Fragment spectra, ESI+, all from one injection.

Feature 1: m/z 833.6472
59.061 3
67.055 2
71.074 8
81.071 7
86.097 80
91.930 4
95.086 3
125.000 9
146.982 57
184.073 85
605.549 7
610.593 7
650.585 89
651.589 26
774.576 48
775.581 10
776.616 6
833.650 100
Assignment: Ion formula C47H91N2NaO6P+; adduct and structure open. (p = 0.99). Retention 10.5 min.
Peaks: 81.071 C6H9+; 86.097 C5H12N+; 774.576 C44H82NNaO6P+ (loss of C3H9N); 833.650 C47H91N2NaO6P+ precursor

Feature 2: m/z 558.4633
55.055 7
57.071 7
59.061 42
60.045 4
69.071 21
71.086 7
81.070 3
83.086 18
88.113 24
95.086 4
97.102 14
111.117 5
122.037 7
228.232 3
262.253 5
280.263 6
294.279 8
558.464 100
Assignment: Low-mass fragments fit 111.117 C8H15+, 97.102 C7H13+, 95.086 C7H11+, 88.113 C5H14N+, 83.086 C6H11+, 81.070 C6H9+, 71.086 C5H11+, 69.071 C5H9+, 60.045 C2H6NO+, 59.061 C2H7N2+, 57.071 C4H9+, 55.055 C4H7+. Retention 10.5 min.

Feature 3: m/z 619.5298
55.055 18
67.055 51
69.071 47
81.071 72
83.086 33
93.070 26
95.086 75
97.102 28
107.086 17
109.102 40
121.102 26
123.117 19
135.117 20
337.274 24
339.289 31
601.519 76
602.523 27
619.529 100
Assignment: C39H71O5+; most likely C39H70O5 as [M+H]+. No structure assigned. (p = 0.82). Retention 10.6 min.
Peaks: 55.055 C4H7+; 67.055 C5H7+; 69.071 C5H9+; 81.071 C6H9+; 83.086 C6H11+; 93.070 C7H9+; 95.086 C7H11+; 97.102 C7H13+; 107.086 C8H11+; 109.102 C8H13+; 121.102 C9H13+; 123.117 C9H15+; 135.117 C10H15+; 337.274 C21H37O3+; 339.289 C21H39O3+; 601.519 C39H69O4+ (loss of H2O); 619.529 C39H71O5+ precursor

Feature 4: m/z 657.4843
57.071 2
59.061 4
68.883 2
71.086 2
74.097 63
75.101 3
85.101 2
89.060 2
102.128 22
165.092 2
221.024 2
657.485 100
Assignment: Ion formula C39H70KO5+; adduct and structure open. Another ion of the same compound would help confirm this. Retention 10.6 min.

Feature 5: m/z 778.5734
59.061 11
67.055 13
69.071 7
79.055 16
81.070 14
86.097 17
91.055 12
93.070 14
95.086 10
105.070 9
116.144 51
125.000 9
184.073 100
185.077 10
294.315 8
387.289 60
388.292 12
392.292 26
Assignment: Ion formula C45H81NO7P+; adduct and structure open. Likely class: Glycerophospholipids. This scan alone may not settle the call. (p = 0.90). Retention 10.6 min.
Peaks: 67.055 C5H7+; 69.071 C5H9+; 79.055 C6H7+; 81.070 C6H9+; 86.097 C5H12N+; 91.055 C7H7+; 93.070 C7H9+; 95.086 C7H11+; 105.070 C8H9+; 116.144 C7H18N+; 125.000 C2H6O4P+; 184.073 C5H15NO4P+; 294.315 C20H40N+; 387.289 C25H39O3+; 392.292 C20H43NO4P+

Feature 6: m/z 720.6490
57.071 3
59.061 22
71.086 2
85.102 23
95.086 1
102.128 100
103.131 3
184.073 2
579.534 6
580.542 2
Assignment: Low-mass fragments fit 102.128 C6H16N+, 85.102 C6H13+, 59.061 C2H7N2+. Retention 10.6 min.

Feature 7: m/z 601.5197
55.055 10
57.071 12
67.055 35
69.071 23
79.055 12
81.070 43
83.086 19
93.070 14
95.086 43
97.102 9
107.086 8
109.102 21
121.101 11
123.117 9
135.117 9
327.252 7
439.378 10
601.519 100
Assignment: C39H69O4+; most likely C39H70O5 as [M+H-H2O]+. No structure assigned. (p = 0.90). Retention 10.6 min.
Peaks: 55.055 C4H7+; 57.071 C4H9+; 67.055 C5H7+; 69.071 C5H9+; 79.055 C6H7+; 81.070 C6H9+; 83.086 C6H11+; 93.070 C7H9+; 95.086 C7H11+; 97.102 C7H13+; 107.086 C8H11+; 109.102 C8H13+; 121.101 C9H13+; 123.117 C9H15+; 135.117 C10H15+; 327.252 C19H35O4+; 439.378 C27H51O4+; 601.519 C39H69O4+ precursor

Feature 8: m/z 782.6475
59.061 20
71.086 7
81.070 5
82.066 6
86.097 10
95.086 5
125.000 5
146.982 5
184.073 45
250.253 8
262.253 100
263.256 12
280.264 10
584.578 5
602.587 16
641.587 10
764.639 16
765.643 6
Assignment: Neutral losses: H2O to 764.639, C6H12O6 to 602.587. Low-mass fragments fit 95.086 C7H11+, 86.097 C5H12N+, 82.066 C5H8N+, 81.070 C6H9+, 71.086 C5H11+, 59.061 C2H7N2+. Retention 10.7 min.

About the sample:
Sample origin: Homo sapiens
Run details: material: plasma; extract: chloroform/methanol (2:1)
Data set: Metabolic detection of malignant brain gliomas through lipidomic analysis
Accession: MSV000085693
